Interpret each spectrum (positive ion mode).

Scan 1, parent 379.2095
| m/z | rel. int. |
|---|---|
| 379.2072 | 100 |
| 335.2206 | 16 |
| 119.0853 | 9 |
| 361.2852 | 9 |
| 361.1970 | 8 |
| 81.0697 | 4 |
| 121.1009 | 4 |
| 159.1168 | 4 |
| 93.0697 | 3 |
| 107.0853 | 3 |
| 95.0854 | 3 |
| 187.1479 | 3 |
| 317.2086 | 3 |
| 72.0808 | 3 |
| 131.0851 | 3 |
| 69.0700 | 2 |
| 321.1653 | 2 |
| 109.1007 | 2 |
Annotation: Neutral losses: CO2 to 335.2206. Fragments with one fitting formula: 159.1168 C12H15+, 131.0851 C10H11+, 121.1009 C9H13+, 119.0853 C9H11+, 109.1007 C8H13+, 107.0853 C8H11+, 95.0854 C7H11+, 93.0697 C7H9+, 81.0697 C6H9+, 72.0808 C4H10N+, 69.0700 C5H9+. No confident formula. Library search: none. tR 4.7 min.

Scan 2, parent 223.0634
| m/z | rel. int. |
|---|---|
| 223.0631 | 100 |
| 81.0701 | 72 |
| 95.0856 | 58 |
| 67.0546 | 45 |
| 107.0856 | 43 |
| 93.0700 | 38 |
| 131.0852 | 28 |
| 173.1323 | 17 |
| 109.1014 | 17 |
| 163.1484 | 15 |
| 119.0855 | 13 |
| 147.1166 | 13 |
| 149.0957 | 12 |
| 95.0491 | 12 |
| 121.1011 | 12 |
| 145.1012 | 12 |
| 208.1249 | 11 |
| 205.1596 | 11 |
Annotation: Reads as inorganic or metal-containing ion. A better scan would help confirm this. (p = 0.78). tR 4.7 min.

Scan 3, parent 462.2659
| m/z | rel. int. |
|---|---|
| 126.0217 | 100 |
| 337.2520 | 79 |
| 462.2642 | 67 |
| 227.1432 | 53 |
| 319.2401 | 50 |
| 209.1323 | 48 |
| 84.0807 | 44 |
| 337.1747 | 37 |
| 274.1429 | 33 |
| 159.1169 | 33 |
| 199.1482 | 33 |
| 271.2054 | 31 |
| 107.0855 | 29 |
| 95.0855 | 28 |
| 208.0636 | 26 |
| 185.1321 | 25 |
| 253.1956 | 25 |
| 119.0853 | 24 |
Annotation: Best ion formula, uncertain: C26H40NO4S+. (p = 0.64). tR 4.7 min.
Peaks:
- 462.2642 C26H40NO4S+ precursor
- 337.2520 C24H33O+
- 274.1429 C16H20NO3+
- 271.2054 C19H27O+
- 253.1956 C19H25+
- 227.1432 C16H19O+
- 209.1323 C16H17+
- 208.0636 C7H14NO4S+
- 199.1482 C15H19+
- 185.1321 C14H17+
- 159.1169 C12H15+
- 126.0217 C2H8NO3S+
- 119.0853 C9H11+
- 107.0855 C8H11+
- 95.0855 C7H11+
- 84.0807 C5H10N+

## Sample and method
Source: Mus musculus
Instrument: Q Exactive
Sample metadata: treatment: BBS (control); material: stool; latitude and longitude as deposited: 42.06 N, 87.67 W; time: post stress; method: C18 reverse phase, positive mode, Q Exactive; sleep: sleep deprivation; strain: C57BL/6N; extract: methanol-water (1:1)
Project: ONR Primary - Stool
Keywords: sleep, GNPS, ONR, Stool, Metabolomics
Repository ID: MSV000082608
